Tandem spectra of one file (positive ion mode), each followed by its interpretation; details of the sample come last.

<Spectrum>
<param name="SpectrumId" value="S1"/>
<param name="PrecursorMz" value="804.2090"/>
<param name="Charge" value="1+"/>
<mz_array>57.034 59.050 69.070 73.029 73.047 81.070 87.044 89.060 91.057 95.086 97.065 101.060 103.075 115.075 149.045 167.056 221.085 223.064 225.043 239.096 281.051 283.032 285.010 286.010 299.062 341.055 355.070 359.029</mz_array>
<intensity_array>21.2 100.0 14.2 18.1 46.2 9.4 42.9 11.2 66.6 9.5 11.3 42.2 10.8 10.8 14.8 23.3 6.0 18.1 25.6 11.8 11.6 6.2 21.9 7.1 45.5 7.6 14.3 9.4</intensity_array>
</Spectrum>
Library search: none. No confident formula. By mass alone: 149.045 C5H9O5+, 115.075 C6H11O2+, 103.075 C5H11O2+, 101.060 C5H9O2+, 97.065 C6H9O+, 95.086 C7H11+, 89.060 C4H9O2+, 87.044 C4H7O2+, 81.070 C6H9+, 73.029 C3H5O2+, 69.070 C5H9+, 59.050 C3H7O+, 57.034 C3H5O+. Eluted at 7.4 min.

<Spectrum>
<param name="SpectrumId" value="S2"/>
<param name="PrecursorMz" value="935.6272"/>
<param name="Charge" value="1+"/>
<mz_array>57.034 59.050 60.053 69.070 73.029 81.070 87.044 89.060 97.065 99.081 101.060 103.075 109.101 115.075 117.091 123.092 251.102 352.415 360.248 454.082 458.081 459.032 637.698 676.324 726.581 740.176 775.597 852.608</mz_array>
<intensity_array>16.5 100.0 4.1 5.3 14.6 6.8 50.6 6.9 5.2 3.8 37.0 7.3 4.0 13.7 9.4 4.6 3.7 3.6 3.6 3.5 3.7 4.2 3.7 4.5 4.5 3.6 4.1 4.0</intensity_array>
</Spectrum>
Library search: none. No confident formula. By mass alone: 117.091 C6H13O2+, 115.075 C6H11O2+, 103.075 C5H11O2+, 101.060 C5H9O2+, 97.065 C6H9O+, 89.060 C4H9O2+, 87.044 C4H7O2+, 81.070 C6H9+, 73.029 C3H5O2+, 69.070 C5H9+, 59.050 C3H7O+, 57.034 C3H5O+. Eluted at 7.4 min.

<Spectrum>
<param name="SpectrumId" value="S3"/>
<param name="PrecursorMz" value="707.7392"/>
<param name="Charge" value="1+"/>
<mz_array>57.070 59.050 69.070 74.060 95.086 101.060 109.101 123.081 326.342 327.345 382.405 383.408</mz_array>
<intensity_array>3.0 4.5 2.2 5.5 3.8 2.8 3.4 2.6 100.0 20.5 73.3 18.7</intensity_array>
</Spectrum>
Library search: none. Tentative formulas, best first: C46H95N2O2+, score 0.41. By mass alone: 74.060 C3H8NO+. Eluted at 7.4 min.

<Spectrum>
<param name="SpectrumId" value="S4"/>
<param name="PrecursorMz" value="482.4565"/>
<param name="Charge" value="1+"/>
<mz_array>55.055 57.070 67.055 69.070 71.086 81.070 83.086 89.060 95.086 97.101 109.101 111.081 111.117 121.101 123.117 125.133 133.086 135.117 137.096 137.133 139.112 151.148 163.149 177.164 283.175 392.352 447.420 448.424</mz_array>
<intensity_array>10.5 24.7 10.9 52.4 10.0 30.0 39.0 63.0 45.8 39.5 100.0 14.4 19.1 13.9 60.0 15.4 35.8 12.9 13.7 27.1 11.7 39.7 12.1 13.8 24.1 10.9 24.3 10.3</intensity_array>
<annotation>"C4H7+" "C4H9+" "C5H7+" "C5H9+" "C5H11+" "C6H9+" "C6H11+" "" "C7H11+" "C7H13+" "C8H13+" "C7H11O+" "C8H15+" "C9H13+" "C9H15+" "C9H17+" "" "C10H15+" "C9H13O+" "C10H17+" "C9H15O+" "C11H19+" "C12H19+" "C13H21+" "" "" "C30H55O2+ (loss of H2O + NH3)" ""</annotation>
</Spectrum>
Tentative composition C30H60NO3+. (p = 0.75). Eluted at 7.4 min.

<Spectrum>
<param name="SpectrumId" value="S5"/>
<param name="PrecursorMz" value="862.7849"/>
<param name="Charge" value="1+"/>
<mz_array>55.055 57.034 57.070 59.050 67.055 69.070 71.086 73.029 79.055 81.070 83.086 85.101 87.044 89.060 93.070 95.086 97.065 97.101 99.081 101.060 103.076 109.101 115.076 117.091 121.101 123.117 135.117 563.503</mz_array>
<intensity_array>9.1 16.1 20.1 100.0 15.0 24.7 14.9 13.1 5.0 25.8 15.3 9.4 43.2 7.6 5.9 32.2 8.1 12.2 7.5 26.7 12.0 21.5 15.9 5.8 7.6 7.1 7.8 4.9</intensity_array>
<annotation>"C4H7+" "C3H5O+" "C4H9+" "C3H7O+" "C5H7+" "C5H9+" "C5H11+" "C3H5O2+" "C6H7+" "C6H9+" "C6H11+" "C6H13+" "C4H7O2+" "" "C7H9+" "C7H11+" "C6H9O+" "C7H13+" "C6H11O+" "C5H9O2+" "C5H11O2+" "C8H13+" "C6H11O2+" "C6H13O2+" "C9H13+" "C9H15+" "C10H15+" "C36H67O4+"</annotation>
</Spectrum>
Tentative composition C54H104NO6+. Eluted at 7.4 min.

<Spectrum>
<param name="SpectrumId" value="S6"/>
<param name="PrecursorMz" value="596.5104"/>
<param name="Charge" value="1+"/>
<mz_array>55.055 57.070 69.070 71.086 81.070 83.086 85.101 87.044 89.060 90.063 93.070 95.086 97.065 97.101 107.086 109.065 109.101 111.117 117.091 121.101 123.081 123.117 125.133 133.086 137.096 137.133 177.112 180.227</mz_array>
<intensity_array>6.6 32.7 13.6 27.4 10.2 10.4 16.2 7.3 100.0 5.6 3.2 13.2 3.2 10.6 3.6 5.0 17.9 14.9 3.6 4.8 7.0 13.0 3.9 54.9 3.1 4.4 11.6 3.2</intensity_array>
<annotation>"C4H7+" "C4H9+" "C5H9+" "C5H11+" "C6H9+" "C6H11+" "C6H13+" "C4H7O2+" "" "" "" "C7H11+" "" "C7H13+" "" "C7H9O+" "C8H13+" "C8H15+" "" "C9H13+" "C8H11O+" "C9H15+" "" "" "" "C10H17+" "" ""</annotation>
</Spectrum>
Likely formula C32H66O8 ([M+NH4]+, ion C32H70NO8+). Class: Organooxygen compounds. (p = 0.82). Eluted at 7.5 min.
Ranked candidates for C32H66O8 [M+NH4]+: CCCCCCCCCCCCCCCCCCOCCOCCOCCOCCOCCOCCOCCO 0.49 | none of these 0.51

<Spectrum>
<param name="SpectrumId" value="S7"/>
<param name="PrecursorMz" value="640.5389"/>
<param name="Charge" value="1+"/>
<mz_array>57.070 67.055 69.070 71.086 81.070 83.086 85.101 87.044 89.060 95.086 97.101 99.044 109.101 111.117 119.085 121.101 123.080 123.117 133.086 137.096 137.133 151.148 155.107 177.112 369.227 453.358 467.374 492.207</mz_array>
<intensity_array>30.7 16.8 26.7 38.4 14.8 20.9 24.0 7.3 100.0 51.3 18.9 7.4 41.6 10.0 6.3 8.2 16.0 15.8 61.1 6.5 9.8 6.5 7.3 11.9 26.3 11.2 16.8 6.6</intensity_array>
<annotation>"C4H9+" "C5H7+" "C5H9+" "C5H11+" "C6H9+" "C6H11+" "C6H13+" "C4H7O2+" "" "C7H11+" "C7H13+" "C5H7O2+" "C8H13+" "C8H15+" "C9H11+" "C9H13+" "C8H11O+" "C9H15+" "" "C9H13O+" "C10H17+" "C11H19+" "C9H15O2+" "" "" "" "" ""</annotation>
</Spectrum>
Tentative composition C34H74NO9+. This scan alone may not settle the call. (p = 0.66). Eluted at 7.5 min.
Ranked candidates for C34H70O9 [M+NH4]+: CCCCCCCCCCCCCCCCCCOCCOCCOCCOCCOCCOCCOCCOCCO 0.38 | none of these 0.62

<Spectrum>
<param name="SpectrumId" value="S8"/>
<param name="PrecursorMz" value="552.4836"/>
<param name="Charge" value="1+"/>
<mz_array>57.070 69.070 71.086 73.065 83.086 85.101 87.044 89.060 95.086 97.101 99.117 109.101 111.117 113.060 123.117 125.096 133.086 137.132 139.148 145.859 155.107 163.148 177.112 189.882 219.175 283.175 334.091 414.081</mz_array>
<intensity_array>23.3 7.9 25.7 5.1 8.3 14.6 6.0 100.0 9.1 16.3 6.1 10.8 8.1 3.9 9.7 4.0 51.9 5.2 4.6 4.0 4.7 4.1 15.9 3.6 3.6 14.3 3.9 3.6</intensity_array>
<annotation>"C4H9+" "C5H9+" "C5H11+" "C4H9O+" "C6H11+" "C6H13+" "C4H7O2+" "" "C7H11+" "C7H13+" "C7H15+" "C8H13+" "C8H15+" "" "C9H15+" "C8H13O+" "" "C10H17+" "C10H19+" "" "C9H15O2+" "C12H19+" "" "" "" "C12H27O7+" "" ""</annotation>
</Spectrum>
Tentatively CCCCCCCCCCCCCCCCCCOCCOCCOCCOCCOCCOCCO or a related isomer (C30H62O7, [M+NH4]+). (p = 0.64). Eluted at 7.5 min.
Ranked candidates for C30H62O7 [M+NH4]+: CCCCCCCCCCCCCCCCCCOCCOCCOCCOCCOCCOCCO 0.64 | none of these 0.36

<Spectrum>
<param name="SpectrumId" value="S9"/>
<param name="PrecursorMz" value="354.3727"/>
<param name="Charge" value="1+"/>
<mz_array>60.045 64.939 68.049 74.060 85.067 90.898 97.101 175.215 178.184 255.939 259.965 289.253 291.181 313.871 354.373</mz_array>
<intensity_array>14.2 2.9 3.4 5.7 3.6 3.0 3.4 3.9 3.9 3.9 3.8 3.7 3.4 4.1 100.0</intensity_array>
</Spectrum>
Tentative composition C23H48NO+. This scan alone may not settle the call. Eluted at 7.6 min.

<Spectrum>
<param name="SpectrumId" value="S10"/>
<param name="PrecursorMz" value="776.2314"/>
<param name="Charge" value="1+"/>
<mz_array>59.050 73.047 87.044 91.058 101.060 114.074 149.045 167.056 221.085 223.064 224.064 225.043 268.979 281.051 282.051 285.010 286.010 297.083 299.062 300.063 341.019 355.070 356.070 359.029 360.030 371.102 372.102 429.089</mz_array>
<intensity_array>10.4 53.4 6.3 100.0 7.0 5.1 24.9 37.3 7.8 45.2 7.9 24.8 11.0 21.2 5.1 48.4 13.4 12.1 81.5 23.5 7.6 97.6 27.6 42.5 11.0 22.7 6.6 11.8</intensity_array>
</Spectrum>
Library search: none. No confident formula. By mass alone: 149.045 C5H9O5+, 101.060 C5H9O2+, 87.044 C4H7O2+, 59.050 C3H7O+. Eluted at 7.6 min.

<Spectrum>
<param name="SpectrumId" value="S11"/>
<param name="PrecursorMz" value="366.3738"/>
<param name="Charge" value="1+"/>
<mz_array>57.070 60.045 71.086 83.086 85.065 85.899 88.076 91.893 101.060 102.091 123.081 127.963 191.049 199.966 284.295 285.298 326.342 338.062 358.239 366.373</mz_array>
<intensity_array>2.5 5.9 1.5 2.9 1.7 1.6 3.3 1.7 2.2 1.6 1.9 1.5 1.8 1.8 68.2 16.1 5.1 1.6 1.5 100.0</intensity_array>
<annotation>"" "C2H6NO+" "" "C6H11+" "" "" "C4H10NO+" "" "" "" "" "" "" "" "C18H38NO+ (loss of C6H10)" "" "C21H44NO+ (loss of C3H4)" "" "" "precursor"</annotation>
</Spectrum>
Likely N-cyclohexyloctadecanamide, CCCCCCCCCCCCCCCCCC(=O)NC1CCCCC1 or a close isomer (C24H47NO, [M+H]+). (p = 0.76). Eluted at 7.6 min.
Ranked candidates for C24H47NO [M+H]+: N-cyclohexyloctadecanamide, CCCCCCCCCCCCCCCCCC(=O)NC1CCCCC1 0.76 | none of these 0.24

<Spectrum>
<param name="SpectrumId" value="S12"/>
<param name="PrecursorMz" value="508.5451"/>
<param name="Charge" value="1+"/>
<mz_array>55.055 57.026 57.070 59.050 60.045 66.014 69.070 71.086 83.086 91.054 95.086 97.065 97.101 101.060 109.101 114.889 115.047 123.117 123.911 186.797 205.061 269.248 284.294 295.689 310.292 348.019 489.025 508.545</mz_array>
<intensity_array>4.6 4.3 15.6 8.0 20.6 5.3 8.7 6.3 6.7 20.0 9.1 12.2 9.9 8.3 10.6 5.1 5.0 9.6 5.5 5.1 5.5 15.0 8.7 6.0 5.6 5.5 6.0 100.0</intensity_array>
<annotation>"C4H7+" "" "C4H9+" "C3H7O+" "C2H6NO+" "" "C5H9+" "C5H11+" "C6H11+" "" "C7H11+" "C6H9O+" "C7H13+" "" "C8H13+" "" "" "C9H15+" "" "" "" "" "C18H38NO+" "" "" "" "" "precursor"</annotation>
</Spectrum>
Tentative composition C34H70NO+. (p = 0.56). Eluted at 7.7 min.
Ranked candidates for C34H69NO [M+H]+: 17-nitrosotetratriacontane, CCCCCCCCCCCCCCCCCC(CCCCCCCCCCCCCCCC)N=O 0.07 | 16-nitrosotetratriacontane, CCCCCCCCCCCCCCCCCCC(CCCCCCCCCCCCCCC)N=O 0.04 | none of these 0.89

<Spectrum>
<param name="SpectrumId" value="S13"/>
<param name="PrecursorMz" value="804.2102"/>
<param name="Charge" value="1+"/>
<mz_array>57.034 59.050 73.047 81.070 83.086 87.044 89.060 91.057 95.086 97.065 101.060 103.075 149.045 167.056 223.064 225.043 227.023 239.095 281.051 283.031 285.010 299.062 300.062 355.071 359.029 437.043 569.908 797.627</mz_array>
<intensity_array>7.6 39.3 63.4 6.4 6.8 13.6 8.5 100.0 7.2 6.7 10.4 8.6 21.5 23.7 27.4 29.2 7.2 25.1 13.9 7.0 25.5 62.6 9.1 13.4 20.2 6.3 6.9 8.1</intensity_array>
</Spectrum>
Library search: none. No confident formula. By mass alone: 149.045 C5H9O5+, 103.075 C5H11O2+, 101.060 C5H9O2+, 97.065 C6H9O+, 95.086 C7H11+, 89.060 C4H9O2+, 87.044 C4H7O2+, 83.086 C6H11+, 81.070 C6H9+, 59.050 C3H7O+, 57.034 C3H5O+. Eluted at 7.7 min.

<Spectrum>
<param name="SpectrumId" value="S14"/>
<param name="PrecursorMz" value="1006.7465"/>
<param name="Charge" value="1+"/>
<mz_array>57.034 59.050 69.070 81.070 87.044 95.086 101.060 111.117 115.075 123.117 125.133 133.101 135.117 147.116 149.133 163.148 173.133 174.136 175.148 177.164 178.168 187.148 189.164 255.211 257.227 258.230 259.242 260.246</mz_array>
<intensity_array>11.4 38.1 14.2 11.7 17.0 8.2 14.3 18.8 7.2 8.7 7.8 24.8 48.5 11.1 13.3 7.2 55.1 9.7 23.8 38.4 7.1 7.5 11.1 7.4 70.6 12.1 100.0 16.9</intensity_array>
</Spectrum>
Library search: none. No confident formula. By mass alone: 173.133 C13H17+, 163.148 C12H19+, 149.133 C11H17+, 135.117 C10H15+, 133.101 C10H13+, 125.133 C9H17+, 123.117 C9H15+, 115.075 C6H11O2+, 111.117 C8H15+, 101.060 C5H9O2+, 95.086 C7H11+, 87.044 C4H7O2+, 81.070 C6H9+, 69.070 C5H9+, 59.050 C3H7O+, 57.034 C3H5O+. Eluted at 7.8 min.

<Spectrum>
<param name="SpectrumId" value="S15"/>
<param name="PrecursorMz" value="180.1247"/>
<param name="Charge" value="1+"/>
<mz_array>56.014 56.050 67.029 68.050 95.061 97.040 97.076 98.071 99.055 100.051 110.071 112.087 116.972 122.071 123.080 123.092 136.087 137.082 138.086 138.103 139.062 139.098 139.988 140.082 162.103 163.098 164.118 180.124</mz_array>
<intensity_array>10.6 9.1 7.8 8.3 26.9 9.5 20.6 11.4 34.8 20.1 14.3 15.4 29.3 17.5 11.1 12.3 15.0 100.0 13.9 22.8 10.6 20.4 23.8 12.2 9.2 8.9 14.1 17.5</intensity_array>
<annotation>"" "C3H6N+ (loss of C5H8N4)" "C3H3N2+ (loss of C5H11N3)" "C4H6N+ (loss of C4H8N4)" "C5H7N2+ (loss of C3H7N3)" "" "C5H9N2+ (loss of C3H5N3)" "C4H8N3+ (loss of C4H6N2)" "" "" "C5H8N3+ (loss of C3H6N2)" "C5H10N3+ (loss of C3H4N2)" "" "C6H8N3+ (loss of C2H6N2)" "C6H9N3+•" "C7H11N2+ (loss of CH3N3)" "C7H10N3+ (loss of CH4N2)" "C6H9N4+ (loss of C2H5N)" "" "C7H12N3+ (loss of CH2N2)" "" "C6H11N4+ (loss of C2H3N)" "" "" "" "C8H11N4+ (loss of NH3)" "" "precursor"</annotation>
</Spectrum>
Tentative composition C8H14N5+. (p = 0.58). Eluted at 7.9 min.

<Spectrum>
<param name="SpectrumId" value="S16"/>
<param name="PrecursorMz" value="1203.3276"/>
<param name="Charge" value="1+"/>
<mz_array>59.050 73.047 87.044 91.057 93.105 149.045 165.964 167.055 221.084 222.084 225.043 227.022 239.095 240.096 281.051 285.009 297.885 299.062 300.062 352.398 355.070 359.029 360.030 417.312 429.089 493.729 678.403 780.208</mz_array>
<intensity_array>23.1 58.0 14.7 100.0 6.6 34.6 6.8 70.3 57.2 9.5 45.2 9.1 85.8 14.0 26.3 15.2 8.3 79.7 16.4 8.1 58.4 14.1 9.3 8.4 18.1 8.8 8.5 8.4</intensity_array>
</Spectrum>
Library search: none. No confident formula. By mass alone: 149.045 C5H9O5+, 87.044 C4H7O2+, 59.050 C3H7O+. Eluted at 7.9 min.

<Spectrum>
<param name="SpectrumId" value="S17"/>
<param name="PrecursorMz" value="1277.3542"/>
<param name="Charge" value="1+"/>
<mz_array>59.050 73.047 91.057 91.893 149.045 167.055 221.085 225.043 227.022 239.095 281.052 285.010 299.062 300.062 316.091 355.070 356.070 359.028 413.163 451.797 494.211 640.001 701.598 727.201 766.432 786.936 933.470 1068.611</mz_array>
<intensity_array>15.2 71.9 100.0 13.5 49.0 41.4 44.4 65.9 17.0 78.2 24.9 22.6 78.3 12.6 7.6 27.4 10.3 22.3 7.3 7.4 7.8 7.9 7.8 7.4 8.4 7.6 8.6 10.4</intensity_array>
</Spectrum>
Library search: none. No confident formula. By mass alone: 149.045 C5H9O5+, 59.050 C3H7O+. Eluted at 8.0 min.

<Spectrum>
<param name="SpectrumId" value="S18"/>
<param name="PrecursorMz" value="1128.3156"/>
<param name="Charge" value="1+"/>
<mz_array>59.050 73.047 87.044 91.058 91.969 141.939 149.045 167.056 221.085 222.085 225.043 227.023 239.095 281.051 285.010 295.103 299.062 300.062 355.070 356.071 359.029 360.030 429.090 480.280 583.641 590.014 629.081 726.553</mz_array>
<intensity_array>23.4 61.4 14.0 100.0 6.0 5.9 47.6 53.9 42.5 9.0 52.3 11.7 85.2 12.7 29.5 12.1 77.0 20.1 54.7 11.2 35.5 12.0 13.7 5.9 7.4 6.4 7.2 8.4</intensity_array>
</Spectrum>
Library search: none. No confident formula. By mass alone: 149.045 C5H9O5+, 87.044 C4H7O2+, 59.050 C3H7O+. Eluted at 8.0 min.

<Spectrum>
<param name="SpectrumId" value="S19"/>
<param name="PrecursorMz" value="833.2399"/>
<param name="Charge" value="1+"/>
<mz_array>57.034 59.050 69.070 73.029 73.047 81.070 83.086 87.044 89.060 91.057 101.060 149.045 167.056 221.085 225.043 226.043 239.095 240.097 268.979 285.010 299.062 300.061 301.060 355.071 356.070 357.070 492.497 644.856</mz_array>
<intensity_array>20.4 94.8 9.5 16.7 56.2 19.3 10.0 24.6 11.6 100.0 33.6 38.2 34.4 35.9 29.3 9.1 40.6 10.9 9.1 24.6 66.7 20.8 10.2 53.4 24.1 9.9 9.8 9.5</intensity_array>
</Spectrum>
Likely siloxane background ion. (p = 0.95). Eluted at 8.1 min.

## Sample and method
Acquired on: Q Exactive
Study design: Human milk samples from a biorepository were profiled by untargeted LC-MS/MS. The runs include milk samples, solvent and no-injection blanks, and pooled QC mixes. No intervention or group comparison is defined.
This injection: method: no injection blank; run type: blank
MassIVE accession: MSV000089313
